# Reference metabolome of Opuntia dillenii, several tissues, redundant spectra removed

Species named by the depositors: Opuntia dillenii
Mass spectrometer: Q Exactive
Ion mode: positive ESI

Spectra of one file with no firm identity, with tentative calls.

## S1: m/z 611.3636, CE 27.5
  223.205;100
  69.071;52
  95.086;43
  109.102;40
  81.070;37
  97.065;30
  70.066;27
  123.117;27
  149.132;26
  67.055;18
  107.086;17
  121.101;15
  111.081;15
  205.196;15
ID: By mass alone: 123.117 C9H15+, 121.101 C9H13+, 111.081 C7H11O+, 109.102 C8H13+, 107.086 C8H11+, 97.065 C6H9O+, 95.086 C7H11+, 81.070 C6H9+.

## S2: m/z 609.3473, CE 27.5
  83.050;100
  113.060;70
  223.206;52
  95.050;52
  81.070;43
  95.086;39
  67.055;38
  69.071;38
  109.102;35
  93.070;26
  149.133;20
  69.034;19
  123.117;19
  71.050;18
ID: By mass alone: 149.133 C11H17+, 123.117 C9H15+, 113.060 C6H9O2+, 109.102 C8H13+, 95.086 C7H11+, 95.050 C6H7O+, 93.070 C7H9+, 83.050 C5H7O+, 81.070 C6H9+.

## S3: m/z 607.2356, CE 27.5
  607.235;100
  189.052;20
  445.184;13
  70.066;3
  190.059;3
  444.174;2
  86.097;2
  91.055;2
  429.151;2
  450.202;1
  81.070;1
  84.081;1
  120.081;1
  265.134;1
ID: Mass differences fit C6H10O5 to 445.184. By mass alone: 120.081 C8H10N+, 91.055 C7H7+, 86.097 C5H12N+, 81.070 C6H9+.

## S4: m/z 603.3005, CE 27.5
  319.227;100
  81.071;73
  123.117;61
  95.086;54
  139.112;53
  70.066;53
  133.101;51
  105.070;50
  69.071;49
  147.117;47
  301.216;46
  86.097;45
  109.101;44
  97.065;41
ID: By mass alone: 147.117 C11H15+, 139.112 C9H15O+, 133.101 C10H13+, 123.117 C9H15+, 109.101 C8H13+, 105.070 C8H9+, 97.065 C6H9O+, 95.086 C7H11+, 86.097 C5H12N+, 81.071 C6H9+. Commonly read as 86.097 (leucine or isoleucine immonium), though other structures fit.

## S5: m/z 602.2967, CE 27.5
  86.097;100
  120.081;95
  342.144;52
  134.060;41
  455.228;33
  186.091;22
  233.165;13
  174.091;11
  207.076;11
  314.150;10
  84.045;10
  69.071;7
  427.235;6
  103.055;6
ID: C33H40N5O6+; most likely C33H39N5O6 as [M+H]+. No structure assigned.
Annotated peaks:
- 455.228 = C24H31N4O5+
- 427.235 = C23H31N4O4+
- 342.144 = C18H20N3O4+
- 314.150 = C17H20N3O3+
- 233.165 = C14H21N2O+
- 207.076 = C10H11N2O3+
- 186.091 = C12H12NO+
- 174.091 = C11H12NO+
- 134.060 = C8H8NO+
- 120.081 = C8H10N+
- 103.055 = C8H7+
- 86.097 = C5H12N+
- 84.045 = C4H6NO+
- 69.071 = C5H9+

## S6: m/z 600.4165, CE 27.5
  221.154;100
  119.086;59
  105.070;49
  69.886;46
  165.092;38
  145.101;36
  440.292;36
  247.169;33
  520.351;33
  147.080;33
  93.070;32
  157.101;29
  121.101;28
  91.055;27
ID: By mass alone: 165.092 C10H13O2+, 157.101 C12H13+, 145.101 C11H13+, 121.101 C9H13+, 119.086 C9H11+, 105.070 C8H9+, 93.070 C7H9+, 91.055 C7H7+. Commonly read as 91.055 (benzyl or tropylium), though other structures fit.

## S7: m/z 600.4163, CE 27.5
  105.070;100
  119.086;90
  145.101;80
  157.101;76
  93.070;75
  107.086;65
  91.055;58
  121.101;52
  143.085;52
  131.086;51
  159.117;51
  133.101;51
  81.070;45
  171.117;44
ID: By mass alone: 171.117 C13H15+, 159.117 C12H15+, 157.101 C12H13+, 145.101 C11H13+, 143.085 C11H11+, 133.101 C10H13+, 131.086 C10H11+, 121.101 C9H13+, 119.086 C9H11+, 107.086 C8H11+, 105.070 C8H9+, 93.070 C7H9+, 91.055 C7H7+, 81.070 C6H9+. Commonly read as 91.055 (benzyl or tropylium), though other structures fit. Candidate ion formulas, none certain: C36H59NO4P+ (score 0.09, explains 100%).

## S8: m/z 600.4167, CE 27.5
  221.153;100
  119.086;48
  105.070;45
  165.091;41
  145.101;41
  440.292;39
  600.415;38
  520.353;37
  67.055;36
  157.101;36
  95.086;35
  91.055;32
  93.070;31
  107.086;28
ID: By mass alone: 165.091 C10H13O2+, 157.101 C12H13+, 145.101 C11H13+, 119.086 C9H11+, 107.086 C8H11+, 105.070 C8H9+, 95.086 C7H11+, 93.070 C7H9+, 91.055 C7H7+. Commonly read as 91.055 (benzyl or tropylium), though other structures fit.

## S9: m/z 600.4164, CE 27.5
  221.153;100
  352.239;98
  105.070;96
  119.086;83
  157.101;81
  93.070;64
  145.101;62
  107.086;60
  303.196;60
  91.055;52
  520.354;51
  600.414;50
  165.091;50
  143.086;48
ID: By mass alone: 157.101 C12H13+, 145.101 C11H13+, 143.086 C11H11+, 119.086 C9H11+, 107.086 C8H11+, 105.070 C8H9+, 93.070 C7H9+, 91.055 C7H7+. Commonly read as 91.055 (benzyl or tropylium), though other structures fit. Candidate ion formulas, none certain: C36H59NO4P+ (score 0.11, explains 100%).

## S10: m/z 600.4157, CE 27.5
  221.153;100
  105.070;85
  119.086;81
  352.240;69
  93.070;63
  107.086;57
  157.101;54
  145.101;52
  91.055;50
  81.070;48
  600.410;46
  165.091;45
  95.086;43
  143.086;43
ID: By mass alone: 157.101 C12H13+, 145.101 C11H13+, 143.086 C11H11+, 119.086 C9H11+, 107.086 C8H11+, 105.070 C8H9+, 95.086 C7H11+, 93.070 C7H9+, 91.055 C7H7+, 81.070 C6H9+. Commonly read as 91.055 (benzyl or tropylium), though other structures fit.

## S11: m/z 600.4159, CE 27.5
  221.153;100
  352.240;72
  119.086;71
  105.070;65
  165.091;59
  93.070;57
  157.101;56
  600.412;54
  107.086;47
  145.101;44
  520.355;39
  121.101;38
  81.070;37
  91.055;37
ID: By mass alone: 157.101 C12H13+, 145.101 C11H13+, 121.101 C9H13+, 119.086 C9H11+, 107.086 C8H11+, 105.070 C8H9+, 93.070 C7H9+, 91.055 C7H7+, 81.070 C6H9+. Commonly read as 91.055 (benzyl or tropylium), though other structures fit.

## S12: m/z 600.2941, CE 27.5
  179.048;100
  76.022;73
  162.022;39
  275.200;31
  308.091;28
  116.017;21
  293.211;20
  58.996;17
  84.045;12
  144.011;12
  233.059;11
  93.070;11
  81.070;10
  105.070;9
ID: Ion formula probably C28H46N3O9S+. Likely class: Carboxylic acids and derivatives.
Annotated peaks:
- 308.091 = C10H18N3O6S+
- 293.211 = C18H29O3+
- 275.200 = C18H27O2+
- 179.048 = C5H11N2O3S+
- 162.022 = C5H8NO3S+
- 144.011 = C5H6NO2S+
- 116.017 = C4H6NOS+
- 105.070 = C8H9+
- 93.070 = C7H9+
- 84.045 = C4H6NO+
- 81.070 = C6H9+
- 76.022 = C2H6NS+
- 58.996 = C2H3S+

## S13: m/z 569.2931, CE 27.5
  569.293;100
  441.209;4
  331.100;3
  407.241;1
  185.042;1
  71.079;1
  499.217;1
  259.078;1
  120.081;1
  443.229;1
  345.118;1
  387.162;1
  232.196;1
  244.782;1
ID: Mass differences fit C6H10O5 to 407.241. By mass alone: 120.081 C8H10N+. Commonly read as 120.081 (phenylalanine immonium), though other structures fit. Candidate ion formulas, none certain: C27H46NaO11+ (score 0.49, explains 62%).

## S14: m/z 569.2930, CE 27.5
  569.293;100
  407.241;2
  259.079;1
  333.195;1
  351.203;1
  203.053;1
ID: Ion formula probably C27H46NaO11+.
Annotated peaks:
- 569.293 = C27H46NaO11+ (precursor)
- 407.241 = C21H36NaO6+
- 351.203 = C16H31O8+
- 259.079 = C9H16NaO7+
- 203.053 = C6H12NaO6+

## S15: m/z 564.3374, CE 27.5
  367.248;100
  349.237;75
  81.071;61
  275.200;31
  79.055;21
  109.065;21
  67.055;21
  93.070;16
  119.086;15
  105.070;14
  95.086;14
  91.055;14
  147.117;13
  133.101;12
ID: Tentatively the lipid MGMG 18:3;O2 (C27H46O11, [M+NH4]+).
Annotated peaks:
- 367.248 = C21H35O5+
- 275.200 = C18H27O2+
- 147.117 = C11H15+
- 133.101 = C10H13+
- 119.086 = C9H11+
- 109.065 = C7H9O+
- 105.070 = C8H9+
- 95.086 = C7H11+
- 93.070 = C7H9+
- 91.055 = C7H7+
- 81.071 = C6H9+
- 79.055 = C6H7+
- 67.055 = C5H7+

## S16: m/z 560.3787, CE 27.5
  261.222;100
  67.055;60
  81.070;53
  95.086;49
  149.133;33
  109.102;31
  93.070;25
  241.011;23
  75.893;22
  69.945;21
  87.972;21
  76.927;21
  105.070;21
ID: Ion formula probably C29H54NO9+.
Annotated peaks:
- 261.222 = C18H29O+
- 149.133 = C11H17+
- 109.102 = C8H13+
- 105.070 = C8H9+
- 95.086 = C7H11+
- 93.070 = C7H9+
- 81.070 = C6H9+
- 67.055 = C5H7+

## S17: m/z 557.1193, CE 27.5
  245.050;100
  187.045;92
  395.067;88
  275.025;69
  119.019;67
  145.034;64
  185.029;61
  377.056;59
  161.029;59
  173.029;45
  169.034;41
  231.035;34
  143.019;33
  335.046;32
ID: Mass differences fit C6H10O5 to 395.067, C6H12O6 to 377.056.

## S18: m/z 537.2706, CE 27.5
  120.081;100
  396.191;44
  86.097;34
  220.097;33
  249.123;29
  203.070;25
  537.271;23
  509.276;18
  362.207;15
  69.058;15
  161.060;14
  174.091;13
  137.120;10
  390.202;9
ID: Ion formula probably C29H37N4O6+.
Annotated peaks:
- 537.271 = C29H37N4O6+ (precursor)
- 509.276 = C28H37N4O5+ loss of CO
- 396.191 = C22H26N3O4+
- 390.202 = C20H28N3O5+
- 249.123 = C13H17N2O3+
- 220.097 = C12H14NO3+
- 203.070 = C12H11O3+
- 174.091 = C11H12NO+
- 161.060 = C10H9O2+
- 120.081 = C8H10N+
- 86.097 = C5H12N+

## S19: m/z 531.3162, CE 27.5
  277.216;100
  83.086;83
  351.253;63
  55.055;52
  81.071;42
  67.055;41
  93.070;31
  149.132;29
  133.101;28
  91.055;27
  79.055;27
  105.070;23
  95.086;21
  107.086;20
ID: Ion formula probably C27H47O10+.
Annotated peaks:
- 351.253 = C21H35O4+
- 277.216 = C18H29O2+
- 149.132 = C11H17+
- 133.101 = C10H13+
- 107.086 = C8H11+
- 105.070 = C8H9+
- 95.086 = C7H11+
- 93.070 = C7H9+
- 91.055 = C7H7+
- 83.086 = C6H11+
- 81.071 = C6H9+
- 79.055 = C6H7+
- 67.055 = C5H7+
- 55.055 = C4H7+

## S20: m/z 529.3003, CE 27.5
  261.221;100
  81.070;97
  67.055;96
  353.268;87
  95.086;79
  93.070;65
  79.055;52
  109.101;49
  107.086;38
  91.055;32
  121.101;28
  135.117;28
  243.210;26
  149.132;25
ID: C27H45O10+; most likely C27H44O10 as [M+H]+. No structure assigned. Likely class: Fatty Acyls.
Annotated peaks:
- 353.268 = C21H37O4+
- 261.221 = C18H29O+
- 243.210 = C18H27+
- 149.132 = C11H17+
- 135.117 = C10H15+
- 121.101 = C9H13+
- 109.101 = C8H13+
- 107.086 = C8H11+
- 95.086 = C7H11+
- 93.070 = C7H9+
- 91.055 = C7H7+
- 81.070 = C6H9+
- 79.055 = C6H7+
- 67.055 = C5H7+
Structure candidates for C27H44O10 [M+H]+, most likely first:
- 13% CCC=CCC=CCC=CCCCCCCCC(=O)OCC(O)COC1OC(C(=O)O)C(O)C(O)C1O (in silico)
- 87% not listed

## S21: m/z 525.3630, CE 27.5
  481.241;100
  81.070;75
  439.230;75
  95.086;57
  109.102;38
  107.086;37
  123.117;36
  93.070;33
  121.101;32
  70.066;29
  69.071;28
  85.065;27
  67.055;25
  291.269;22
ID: By mass alone: 123.117 C9H15+, 121.101 C9H13+, 109.102 C8H13+, 107.086 C8H11+, 95.086 C7H11+, 93.070 C7H9+, 81.070 C6H9+.

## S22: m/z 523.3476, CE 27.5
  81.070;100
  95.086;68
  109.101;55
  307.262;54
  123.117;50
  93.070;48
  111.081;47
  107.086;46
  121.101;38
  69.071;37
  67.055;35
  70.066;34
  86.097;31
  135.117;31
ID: By mass alone: 135.117 C10H15+, 123.117 C9H15+, 121.101 C9H13+, 111.081 C7H11O+, 109.101 C8H13+, 107.086 C8H11+, 95.086 C7H11+, 93.070 C7H9+, 86.097 C5H12N+, 81.070 C6H9+. Commonly read as 86.097 (leucine or isoleucine immonium), though other structures fit.

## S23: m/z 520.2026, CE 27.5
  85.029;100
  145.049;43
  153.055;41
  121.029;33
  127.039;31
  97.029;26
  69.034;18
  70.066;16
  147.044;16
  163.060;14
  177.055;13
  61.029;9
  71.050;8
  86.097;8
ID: C22H34NO13+; most likely C22H30O13 as [M+NH4]+. No structure assigned.
Annotated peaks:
- 177.055 = C10H9O3+
- 163.060 = C6H11O5+
- 153.055 = C8H9O3+
- 147.044 = C9H7O2+
- 145.049 = C6H9O4+
- 127.039 = C6H7O3+
- 121.029 = C7H5O2+
- 97.029 = C5H5O2+
- 85.029 = C4H5O2+
- 71.050 = C4H7O+
- 69.034 = C4H5O+
- 61.029 = C2H5O2+

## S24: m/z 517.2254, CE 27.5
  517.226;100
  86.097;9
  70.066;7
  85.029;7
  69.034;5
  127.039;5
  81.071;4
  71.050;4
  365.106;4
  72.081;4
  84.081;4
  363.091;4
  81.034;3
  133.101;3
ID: By mass alone: 133.101 C10H13+, 127.039 C6H7O3+, 86.097 C5H12N+, 85.029 C4H5O2+, 84.081 C5H10N+, 81.034 C5H5O+, 72.081 C4H10N+. Commonly read as 86.097 (leucine or isoleucine immonium), 84.081 (lysine or pipecolate immonium), though other structures fit.

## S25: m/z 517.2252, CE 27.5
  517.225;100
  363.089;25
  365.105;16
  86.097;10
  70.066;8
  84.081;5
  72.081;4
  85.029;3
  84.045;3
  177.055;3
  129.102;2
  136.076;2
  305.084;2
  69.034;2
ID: By mass alone: 136.076 C8H10NO+, 129.102 C6H13N2O+, 86.097 C5H12N+, 84.081 C5H10N+, 84.045 C4H6NO+, 72.081 C4H10N+, 69.034 C4H5O+. Commonly read as 86.097 (leucine or isoleucine immonium), 84.081 (lysine or pipecolate immonium), though other structures fit. Candidate ion formulas, none certain: C31H34ClN2O3+ (score 0.17, explains 85%).

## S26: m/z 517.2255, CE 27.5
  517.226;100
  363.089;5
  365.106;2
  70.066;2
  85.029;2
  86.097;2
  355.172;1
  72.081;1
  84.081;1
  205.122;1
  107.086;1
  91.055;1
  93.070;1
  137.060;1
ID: By mass alone: 107.086 C8H11+, 93.070 C7H9+, 91.055 C7H7+, 86.097 C5H12N+, 85.029 C4H5O2+, 84.081 C5H10N+, 72.081 C4H10N+. Commonly read as 91.055 (benzyl or tropylium), 86.097 (leucine or isoleucine immonium), 84.081 (lysine or pipecolate immonium), though other structures fit.

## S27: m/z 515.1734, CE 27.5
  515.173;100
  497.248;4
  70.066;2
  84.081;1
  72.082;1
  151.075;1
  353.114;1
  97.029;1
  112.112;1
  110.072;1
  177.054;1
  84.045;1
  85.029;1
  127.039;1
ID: By mass alone: 127.039 C6H7O3+, 112.112 C7H14N+, 110.072 C5H8N3+, 97.029 C5H5O2+, 85.029 C4H5O2+, 84.081 C5H10N+. Commonly read as 110.072 (histidine immonium), 84.081 (lysine or pipecolate immonium), though other structures fit.

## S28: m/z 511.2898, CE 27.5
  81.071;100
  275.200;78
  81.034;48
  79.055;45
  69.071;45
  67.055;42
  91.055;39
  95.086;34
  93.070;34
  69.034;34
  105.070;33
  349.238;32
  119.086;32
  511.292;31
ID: Ion formula probably C27H43O9+.
Annotated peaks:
- 511.292 = C27H43O9+ (precursor)
- 349.238 = C21H33O4+
- 275.200 = C18H27O2+
- 119.086 = C9H11+
- 105.070 = C8H9+
- 95.086 = C7H11+
- 93.070 = C7H9+
- 91.055 = C7H7+
- 81.071 = C6H9+
- 81.034 = C5H5O+
- 79.055 = C6H7+
- 69.071 = C5H9+
- 69.034 = C4H5O+
- 67.055 = C5H7+

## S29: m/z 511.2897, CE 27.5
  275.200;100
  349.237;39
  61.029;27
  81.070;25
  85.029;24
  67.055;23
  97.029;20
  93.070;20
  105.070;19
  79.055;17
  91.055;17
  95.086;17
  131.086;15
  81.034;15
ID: Ion formula probably C27H43O9+.
Annotated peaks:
- 349.237 = C21H33O4+
- 275.200 = C18H27O2+
- 131.086 = C10H11+
- 105.070 = C8H9+
- 97.029 = C5H5O2+
- 95.086 = C7H11+
- 93.070 = C7H9+
- 91.055 = C7H7+
- 85.029 = C4H5O2+
- 81.070 = C6H9+
- 81.034 = C5H5O+
- 79.055 = C6H7+
- 67.055 = C5H7+
- 61.029 = C2H5O2+
